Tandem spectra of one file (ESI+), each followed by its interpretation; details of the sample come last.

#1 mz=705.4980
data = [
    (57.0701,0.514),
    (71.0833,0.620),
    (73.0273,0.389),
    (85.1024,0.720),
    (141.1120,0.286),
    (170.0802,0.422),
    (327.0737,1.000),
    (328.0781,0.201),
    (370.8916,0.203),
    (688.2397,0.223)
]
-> Ion formula probably C45H70O4P+. This scan alone may not settle the call. Some main peaks are unassigned, so the spectrum may be mixed. tR 25.6 min.

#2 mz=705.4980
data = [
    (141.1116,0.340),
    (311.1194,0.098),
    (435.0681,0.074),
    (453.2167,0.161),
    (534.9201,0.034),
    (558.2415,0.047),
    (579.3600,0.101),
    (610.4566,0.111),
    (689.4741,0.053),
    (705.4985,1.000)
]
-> Ion formula probably C45H70O4P+. This scan alone may not settle the call. tR 25.6 min.

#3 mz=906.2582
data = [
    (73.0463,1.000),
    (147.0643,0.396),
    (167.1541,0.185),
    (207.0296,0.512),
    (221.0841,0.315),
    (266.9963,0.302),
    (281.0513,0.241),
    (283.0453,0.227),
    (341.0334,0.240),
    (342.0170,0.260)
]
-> Reads as siloxane background ion. (p = 0.95). tR 25.7 min.

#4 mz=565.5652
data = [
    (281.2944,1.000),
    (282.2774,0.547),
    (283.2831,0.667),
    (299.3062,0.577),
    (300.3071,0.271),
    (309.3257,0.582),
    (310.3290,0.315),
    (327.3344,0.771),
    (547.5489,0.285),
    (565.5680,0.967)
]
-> Ion formula probably C36H73N2O2+. tR 25.7 min.

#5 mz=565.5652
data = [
    (59.0587,0.036),
    (61.0757,0.177,"C2H9N2+"),
    (73.0286,0.069,"C3H5O2+"),
    (98.0848,0.094),
    (281.2917,0.117),
    (282.2779,0.837,"C18H36NO+"),
    (283.2810,0.096),
    (310.3092,1.000,"C20H40NO+"),
    (311.3130,0.280),
    (312.3129,0.133)
]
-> Likely N-[2-(hexadecanoylamino)ethyl]octadecanamide, CCCCCCCCCCCCCCCCCC(=O)NCCNC(=O)CCCCCCCCCCCCCCC or a close isomer (C36H72N2O2, [M+H]+). Class: Fatty Acyls. (p = 0.75). tR 25.7 min.
Structure candidates for C36H72N2O2 [M+H]+, most likely first: N-[2-(hexadecanoylamino)ethyl]octadecanamide, CCCCCCCCCCCCCCCCCC(=O)NCCNC(=O)CCCCCCCCCCCCCCC 0.75; not listed 0.25

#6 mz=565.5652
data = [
    (55.0542,0.214,"C4H7+"),
    (57.0703,0.319,"C4H9+"),
    (61.0749,0.122),
    (62.9903,0.107),
    (67.0548,0.324,"C5H7+"),
    (281.2928,0.189),
    (282.2795,1.000,"C18H36NO+"),
    (283.2815,0.126),
    (310.3085,0.398,"C20H40NO+"),
    (311.3126,0.116)
]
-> C36H73N2O2+; most likely C36H72N2O2 as [M+H]+. No structure assigned. (p = 0.74). tR 25.7 min.
Structure candidates for C36H72N2O2 [M+H]+, most likely first: N-[2-(hexadecanoylamino)ethyl]octadecanamide, CCCCCCCCCCCCCCCCCC(=O)NCCNC(=O)CCCCCCCCCCCCCCC 0.30; not listed 0.70

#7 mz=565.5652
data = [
    (90.9764,0.112),
    (281.2930,0.638,"C18H37N2+"),
    (282.2791,0.693,"C18H36NO+"),
    (299.3056,0.602,"C18H39N2O+"),
    (301.3092,0.180),
    (309.3250,0.157,"C20H41N2+"),
    (327.3359,0.662,"C20H43N2O+"),
    (450.3940,0.119),
    (548.5519,0.122),
    (565.5648,1.000,"precursor")
]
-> [M+H]+ of C36H72N2O2; a weak lead is N-[2-(hexadecanoylamino)ethyl]octadecanamide, CCCCCCCCCCCCCCCCCC(=O)NCCNC(=O)CCCCCCCCCCCCCCC or something close to it. (p = 0.52). tR 25.7 min.
Structure candidates for C36H72N2O2 [M+H]+, most likely first: N-[2-(hexadecanoylamino)ethyl]octadecanamide, CCCCCCCCCCCCCCCCCC(=O)NCCNC(=O)CCCCCCCCCCCCCCC 0.31; not listed 0.69

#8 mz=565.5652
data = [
    (61.0760,0.253,"C2H9N2+"),
    (160.1081,0.085),
    (281.2905,0.275),
    (282.2780,0.815,"C18H36NO+"),
    (283.2823,0.209),
    (300.3061,0.112),
    (309.3250,0.239,"C20H41N2+"),
    (310.3092,1.000,"C20H40NO+"),
    (311.3142,0.133),
    (441.1998,0.099)
]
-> Likely N-[2-(hexadecanoylamino)ethyl]octadecanamide, CCCCCCCCCCCCCCCCCC(=O)NCCNC(=O)CCCCCCCCCCCCCCC or a close isomer (C36H72N2O2, [M+H]+). Class: Fatty Acyls. This scan alone may not settle the call. (p = 0.73). tR 25.7 min.
Structure candidates for C36H72N2O2 [M+H]+, most likely first: N-[2-(hexadecanoylamino)ethyl]octadecanamide, CCCCCCCCCCCCCCCCCC(=O)NCCNC(=O)CCCCCCCCCCCCCCC 0.73; not listed 0.27

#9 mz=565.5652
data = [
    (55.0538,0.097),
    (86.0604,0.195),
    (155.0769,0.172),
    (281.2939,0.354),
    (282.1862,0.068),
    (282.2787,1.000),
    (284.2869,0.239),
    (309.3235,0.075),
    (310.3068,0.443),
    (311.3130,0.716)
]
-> The ion is C36H73N2O2+. This scan alone may not settle the call. Some main peaks are unassigned, so the spectrum may be mixed. tR 25.7 min.

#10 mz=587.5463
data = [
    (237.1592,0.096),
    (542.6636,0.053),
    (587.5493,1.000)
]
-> The ion is C36H72N2NaO2+. Another ion of the same compound would help confirm this. tR 25.7 min.

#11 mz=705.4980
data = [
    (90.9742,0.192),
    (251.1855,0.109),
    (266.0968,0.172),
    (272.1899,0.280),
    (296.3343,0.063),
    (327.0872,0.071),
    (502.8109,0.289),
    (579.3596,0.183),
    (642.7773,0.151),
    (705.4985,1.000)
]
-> Ion formula probably C45H70O4P+. This scan alone may not settle the call. tR 25.7 min.

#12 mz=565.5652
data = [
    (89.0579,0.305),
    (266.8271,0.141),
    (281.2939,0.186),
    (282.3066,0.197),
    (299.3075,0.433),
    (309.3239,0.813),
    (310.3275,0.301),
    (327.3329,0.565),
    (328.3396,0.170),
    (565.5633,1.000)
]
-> The ion is C36H73N2O2+. This scan alone may not settle the call. tR 25.7 min.

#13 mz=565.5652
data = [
    (57.0701,0.464,"C4H9+"),
    (89.0590,0.146),
    (97.0761,0.208,"C5H9N2+"),
    (117.9572,0.067),
    (168.9886,0.120),
    (270.2191,0.151),
    (281.2921,0.199),
    (282.2776,0.480,"C18H36NO+"),
    (283.2816,0.296),
    (310.3103,1.000,"C20H40NO+")
]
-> [M+H]+ of C36H72N2O2; a weak lead is N-[2-(hexadecanoylamino)ethyl]octadecanamide, CCCCCCCCCCCCCCCCCC(=O)NCCNC(=O)CCCCCCCCCCCCCCC or something close to it. (p = 0.66). tR 25.7 min.
Structure candidates for C36H72N2O2 [M+H]+, most likely first: N-[2-(hexadecanoylamino)ethyl]octadecanamide, CCCCCCCCCCCCCCCCCC(=O)NCCNC(=O)CCCCCCCCCCCCCCC 0.66; not listed 0.34

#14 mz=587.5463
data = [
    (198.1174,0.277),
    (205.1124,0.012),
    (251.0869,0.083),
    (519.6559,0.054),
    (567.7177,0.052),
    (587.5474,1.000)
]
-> The ion is C36H72N2NaO2+. Another ion of the same compound would help confirm this. tR 25.7 min.

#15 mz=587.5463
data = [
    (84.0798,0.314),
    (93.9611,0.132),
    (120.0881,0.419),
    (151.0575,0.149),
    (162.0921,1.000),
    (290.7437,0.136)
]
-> The ion is C36H72N2NaO2+. Another ion of the same compound would help confirm this. tR 25.7 min.

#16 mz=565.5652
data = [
    (133.0854,0.141),
    (281.2939,0.762,"C18H37N2+"),
    (282.2746,0.372),
    (299.3034,0.836,"C18H39N2O+"),
    (309.3254,0.610,"C20H41N2+"),
    (310.3248,0.250),
    (311.3304,0.163),
    (327.3325,0.237),
    (328.3356,0.249),
    (565.5642,1.000,"precursor")
]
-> C36H73N2O2+; most likely C36H72N2O2 as [M+H]+. No structure assigned. (p = 0.74). tR 25.7 min.
Structure candidates for C36H72N2O2 [M+H]+, most likely first: N-[2-(hexadecanoylamino)ethyl]octadecanamide, CCCCCCCCCCCCCCCCCC(=O)NCCNC(=O)CCCCCCCCCCCCCCC 0.38; not listed 0.62

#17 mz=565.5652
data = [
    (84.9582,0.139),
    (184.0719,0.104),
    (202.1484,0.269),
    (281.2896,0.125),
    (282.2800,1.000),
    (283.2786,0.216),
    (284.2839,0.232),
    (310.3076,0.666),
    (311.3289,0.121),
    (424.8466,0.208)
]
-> The ion is C36H73N2O2+. This scan alone may not settle the call. tR 25.7 min.

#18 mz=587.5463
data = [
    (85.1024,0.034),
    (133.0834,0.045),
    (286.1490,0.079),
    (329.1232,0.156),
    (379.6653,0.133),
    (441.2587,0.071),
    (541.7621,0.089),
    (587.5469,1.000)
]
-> Ion formula probably C36H72N2NaO2+. Another ion of the same compound would help confirm this. tR 25.7 min.

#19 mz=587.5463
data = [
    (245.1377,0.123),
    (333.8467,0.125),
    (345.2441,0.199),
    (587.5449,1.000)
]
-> Ion formula probably C36H72N2NaO2+. Another ion of the same compound would help confirm this. tR 25.7 min.

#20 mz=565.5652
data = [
    (62.0787,0.191),
    (281.2938,0.120,"C18H37N2+"),
    (282.2769,1.000,"C18H36NO+"),
    (283.2789,0.063),
    (284.2799,0.036),
    (309.3286,0.146),
    (310.3092,0.675,"C20H40NO+"),
    (311.3122,0.147),
    (311.3326,0.055),
    (360.8001,0.041)
]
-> C36H73N2O2+; most likely C36H72N2O2 as [M+H]+. No structure assigned. This scan alone may not settle the call. (p = 0.92). tR 25.7 min.
Structure candidates for C36H72N2O2 [M+H]+, most likely first: N-[2-(hexadecanoylamino)ethyl]octadecanamide, CCCCCCCCCCCCCCCCCC(=O)NCCNC(=O)CCCCCCCCCCCCCCC 0.46; not listed 0.54

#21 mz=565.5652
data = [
    (57.0707,0.120,"C4H9+"),
    (61.0759,0.342,"C2H9N2+"),
    (262.7909,0.183),
    (281.2942,0.542,"C18H37N2+"),
    (282.2221,0.201),
    (282.2770,1.000,"C18H36NO+"),
    (284.2851,0.024),
    (310.3084,0.491,"C20H40NO+"),
    (311.3116,0.148),
    (462.3073,0.027)
]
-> [M+H]+ of C36H72N2O2; a weak lead is N-[2-(hexadecanoylamino)ethyl]octadecanamide, CCCCCCCCCCCCCCCCCC(=O)NCCNC(=O)CCCCCCCCCCCCCCC or something close to it. (p = 0.58). tR 25.7 min.
Structure candidates for C36H72N2O2 [M+H]+, most likely first: N-[2-(hexadecanoylamino)ethyl]octadecanamide, CCCCCCCCCCCCCCCCCC(=O)NCCNC(=O)CCCCCCCCCCCCCCC 0.58; not listed 0.42

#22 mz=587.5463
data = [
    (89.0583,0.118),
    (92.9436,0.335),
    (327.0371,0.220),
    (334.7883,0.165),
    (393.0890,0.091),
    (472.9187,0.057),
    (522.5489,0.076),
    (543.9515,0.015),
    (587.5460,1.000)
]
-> The ion is C36H72N2NaO2+. Another ion of the same compound would help confirm this. tR 25.7 min.

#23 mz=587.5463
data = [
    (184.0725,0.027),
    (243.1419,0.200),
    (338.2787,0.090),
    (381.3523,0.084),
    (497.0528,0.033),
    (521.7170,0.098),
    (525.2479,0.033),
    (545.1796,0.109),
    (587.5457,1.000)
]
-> The ion is C36H72N2NaO2+. Another ion of the same compound would help confirm this. tR 25.7 min.

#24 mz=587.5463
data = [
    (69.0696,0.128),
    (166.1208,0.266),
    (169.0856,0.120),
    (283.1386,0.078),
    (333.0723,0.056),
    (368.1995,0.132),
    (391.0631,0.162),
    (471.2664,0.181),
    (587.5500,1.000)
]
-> The ion is C36H72N2NaO2+. Another ion of the same compound would help confirm this. tR 25.8 min.

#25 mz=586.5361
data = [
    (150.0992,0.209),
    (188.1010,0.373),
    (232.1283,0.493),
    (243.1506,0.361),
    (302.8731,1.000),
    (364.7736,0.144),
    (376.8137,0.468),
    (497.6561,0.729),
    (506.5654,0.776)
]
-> Reads as inorganic or metal-containing ion. (p = 0.65). tR 25.8 min.

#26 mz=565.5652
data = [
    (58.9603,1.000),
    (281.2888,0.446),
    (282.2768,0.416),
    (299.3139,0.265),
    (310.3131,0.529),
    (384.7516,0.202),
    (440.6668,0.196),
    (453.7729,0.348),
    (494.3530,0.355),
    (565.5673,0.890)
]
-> The ion is C36H73N2O2+. This scan alone may not settle the call. Some main peaks are unassigned, so the spectrum may be mixed. tR 25.8 min.

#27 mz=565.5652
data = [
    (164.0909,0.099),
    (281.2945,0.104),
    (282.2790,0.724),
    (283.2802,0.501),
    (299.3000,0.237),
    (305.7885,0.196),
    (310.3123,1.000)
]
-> The ion is C36H73N2O2+. This scan alone may not settle the call. tR 25.8 min.

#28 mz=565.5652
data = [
    (57.0711,0.242),
    (136.0085,0.128),
    (281.2997,0.071),
    (282.2776,1.000,"C18H36NO+"),
    (282.7878,0.050),
    (283.2803,0.219),
    (286.7401,0.058),
    (310.3083,0.820,"C20H40NO+"),
    (311.3128,0.153)
]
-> [M+H]+ of C36H72N2O2; a weak lead is N-[2-(hexadecanoylamino)ethyl]octadecanamide, CCCCCCCCCCCCCCCCCC(=O)NCCNC(=O)CCCCCCCCCCCCCCC or something close to it. This scan alone may not settle the call. (p = 0.56). tR 25.8 min.
Structure candidates for C36H72N2O2 [M+H]+, most likely first: N-[2-(hexadecanoylamino)ethyl]octadecanamide, CCCCCCCCCCCCCCCCCC(=O)NCCNC(=O)CCCCCCCCCCCCCCC 0.56; not listed 0.44

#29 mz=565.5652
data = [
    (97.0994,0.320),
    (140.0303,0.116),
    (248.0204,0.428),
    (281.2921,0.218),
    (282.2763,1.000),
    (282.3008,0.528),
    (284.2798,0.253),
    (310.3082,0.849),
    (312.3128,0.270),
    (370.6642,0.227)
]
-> The ion is C36H73N2O2+. This scan alone may not settle the call. Some main peaks are unassigned, so the spectrum may be mixed. tR 25.8 min.

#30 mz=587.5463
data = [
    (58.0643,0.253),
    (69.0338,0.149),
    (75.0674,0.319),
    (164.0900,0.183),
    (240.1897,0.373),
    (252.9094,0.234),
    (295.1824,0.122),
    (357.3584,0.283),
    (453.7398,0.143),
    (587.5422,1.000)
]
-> By mass alone: 69.0338 C4H5O+, 58.0643 C3H8N+. tR 25.8 min.

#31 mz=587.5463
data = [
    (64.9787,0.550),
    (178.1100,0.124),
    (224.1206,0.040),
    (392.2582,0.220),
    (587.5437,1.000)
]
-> Ion formula probably C36H72N2NaO2+. Another ion of the same compound would help confirm this. tR 25.9 min.

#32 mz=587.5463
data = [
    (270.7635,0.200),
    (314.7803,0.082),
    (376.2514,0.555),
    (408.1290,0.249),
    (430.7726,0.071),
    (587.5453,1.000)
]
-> Ion formula probably C36H72N2NaO2+. Another ion of the same compound would help confirm this. Some main peaks are unassigned, so the spectrum may be mixed. tR 25.9 min.

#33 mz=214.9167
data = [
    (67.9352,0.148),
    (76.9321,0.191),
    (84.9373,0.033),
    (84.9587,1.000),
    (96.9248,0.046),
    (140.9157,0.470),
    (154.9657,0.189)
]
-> Reads as inorganic or metal-containing ion. (p = 0.80). tR 25.9 min.

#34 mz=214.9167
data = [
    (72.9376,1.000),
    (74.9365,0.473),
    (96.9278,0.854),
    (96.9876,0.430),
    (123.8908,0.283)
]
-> Reads as inorganic or metal-containing ion. (p = 0.65). tR 25.9 min.

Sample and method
Listed for the study as a whole: Tolypocladium inflatum, Tolypocladium geodes, Tolypocladium cylindrosporum, Tolypocladium tundrense
Instrument: 6545 Q-TOF LC/MS
Preparation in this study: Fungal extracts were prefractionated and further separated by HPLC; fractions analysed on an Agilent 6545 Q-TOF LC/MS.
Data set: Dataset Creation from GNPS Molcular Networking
